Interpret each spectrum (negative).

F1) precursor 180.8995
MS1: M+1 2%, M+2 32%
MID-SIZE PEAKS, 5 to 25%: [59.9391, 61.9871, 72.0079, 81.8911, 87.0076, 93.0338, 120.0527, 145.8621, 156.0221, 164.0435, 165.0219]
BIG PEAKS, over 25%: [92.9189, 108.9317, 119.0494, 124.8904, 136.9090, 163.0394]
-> Reads as inorganic or metal-containing ion. This scan alone may not settle the call. Estimated probability 0.78. It comes off at 1.3 min. Collision energy 30.

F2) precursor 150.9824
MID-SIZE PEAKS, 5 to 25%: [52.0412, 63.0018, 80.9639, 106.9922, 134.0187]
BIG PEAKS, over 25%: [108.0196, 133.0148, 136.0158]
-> No annotation. The spectrum may be mixed. It comes off at 1.3 min. Collision energy 30.

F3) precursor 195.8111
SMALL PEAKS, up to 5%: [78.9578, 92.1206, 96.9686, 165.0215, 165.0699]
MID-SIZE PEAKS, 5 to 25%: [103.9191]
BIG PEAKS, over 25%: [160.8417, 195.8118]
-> Reads as inorganic or metal-containing ion. Estimated probability 0.65. It comes off at 1.3 min. Collision energy 30.

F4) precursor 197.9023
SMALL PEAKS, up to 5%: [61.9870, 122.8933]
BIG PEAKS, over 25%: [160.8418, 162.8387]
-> Reads as inorganic or metal-containing ion. Estimated probability 0.80. The spectrum may be mixed. It comes off at 1.3 min. Collision energy 30.

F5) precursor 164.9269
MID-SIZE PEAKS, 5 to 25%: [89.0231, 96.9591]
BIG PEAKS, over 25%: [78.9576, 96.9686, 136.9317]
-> Reads as inorganic or metal-containing ion. Estimated probability 0.80. The spectrum may be mixed. It comes off at 1.3 min. Collision energy 30.

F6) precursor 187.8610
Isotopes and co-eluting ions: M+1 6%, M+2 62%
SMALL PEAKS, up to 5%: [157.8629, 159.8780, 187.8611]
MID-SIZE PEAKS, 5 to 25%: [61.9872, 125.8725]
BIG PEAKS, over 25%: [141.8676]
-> Reads as inorganic or metal-containing ion. Estimated probability 0.80. It comes off at 1.3 min. Collision energy 30.

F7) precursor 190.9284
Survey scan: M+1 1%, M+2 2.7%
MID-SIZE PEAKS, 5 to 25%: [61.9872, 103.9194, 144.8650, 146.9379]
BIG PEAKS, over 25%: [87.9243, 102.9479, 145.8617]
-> Reads as inorganic or metal-containing ion. Estimated probability 0.80. It comes off at 1.4 min. Collision energy 30.

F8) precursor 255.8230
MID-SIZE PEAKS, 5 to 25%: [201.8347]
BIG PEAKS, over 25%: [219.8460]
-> Reads as inorganic or metal-containing ion. Estimated probability 0.80. It comes off at 1.3 min. Collision energy 30.

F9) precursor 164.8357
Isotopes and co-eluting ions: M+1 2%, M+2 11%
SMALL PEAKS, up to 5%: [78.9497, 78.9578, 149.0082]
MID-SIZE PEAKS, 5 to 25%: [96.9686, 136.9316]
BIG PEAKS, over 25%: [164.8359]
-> Reads as inorganic or metal-containing ion. This scan alone may not settle the call. Estimated probability 0.71. It comes off at 1.3 min. Collision energy 30.

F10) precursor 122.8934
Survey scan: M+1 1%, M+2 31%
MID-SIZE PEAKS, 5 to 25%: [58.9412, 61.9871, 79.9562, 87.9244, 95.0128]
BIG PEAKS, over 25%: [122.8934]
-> Reads as inorganic or metal-containing ion. Estimated probability 0.65. It comes off at 1.3 min. Collision energy 30.

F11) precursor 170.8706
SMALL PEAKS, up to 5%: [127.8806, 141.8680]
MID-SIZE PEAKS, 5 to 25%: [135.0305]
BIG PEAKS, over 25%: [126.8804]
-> Reads as inorganic or metal-containing ion. Estimated probability 0.80. The spectrum may be mixed. It comes off at 1.4 min. Collision energy 30.

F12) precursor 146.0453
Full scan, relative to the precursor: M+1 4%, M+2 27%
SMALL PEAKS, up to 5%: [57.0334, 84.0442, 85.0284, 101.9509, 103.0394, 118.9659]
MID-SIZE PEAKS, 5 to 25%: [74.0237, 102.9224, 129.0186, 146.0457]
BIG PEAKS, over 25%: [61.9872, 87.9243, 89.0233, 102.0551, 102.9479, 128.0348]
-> Mass differences fit NH3 to 129.0186, H2O to 128.0348, CO2 to 102.0551. It comes off at 1.4 min. Collision energy 30.

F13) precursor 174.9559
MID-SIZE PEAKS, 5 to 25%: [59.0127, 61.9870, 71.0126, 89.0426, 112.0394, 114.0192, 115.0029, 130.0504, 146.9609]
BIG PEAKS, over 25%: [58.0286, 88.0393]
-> Reads as calcium adduct ion (CaC3H3O6-). This scan alone may not settle the call. Estimated probability 0.87. The spectrum may be mixed. It comes off at 1.3 min. Collision energy 30.

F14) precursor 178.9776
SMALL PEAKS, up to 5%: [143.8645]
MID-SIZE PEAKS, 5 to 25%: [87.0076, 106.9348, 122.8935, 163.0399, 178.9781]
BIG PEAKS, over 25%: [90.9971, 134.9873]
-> Reads as inorganic or metal-containing ion. This scan alone may not settle the call. Estimated probability 0.77. The spectrum may be mixed. It comes off at 1.3 min. Collision energy 30.

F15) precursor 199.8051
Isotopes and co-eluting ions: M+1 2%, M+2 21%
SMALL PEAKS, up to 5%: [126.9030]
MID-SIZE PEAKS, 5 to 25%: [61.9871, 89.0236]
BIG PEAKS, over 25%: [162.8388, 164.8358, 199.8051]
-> Reads as inorganic or metal-containing ion. This scan alone may not settle the call. Estimated probability 0.78. It comes off at 1.3 min. Collision energy 30.

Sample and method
Sample origin: Homo sapiens
MS platform: Thermo Q Exactive Orbitrap
Sample metadata: material: cultured cells; time: 24 h; strain: T24 bladder cancer cell line; treatment: normoxia (control); method: negative mode, reversed phase; sample source: T24 cells
Study: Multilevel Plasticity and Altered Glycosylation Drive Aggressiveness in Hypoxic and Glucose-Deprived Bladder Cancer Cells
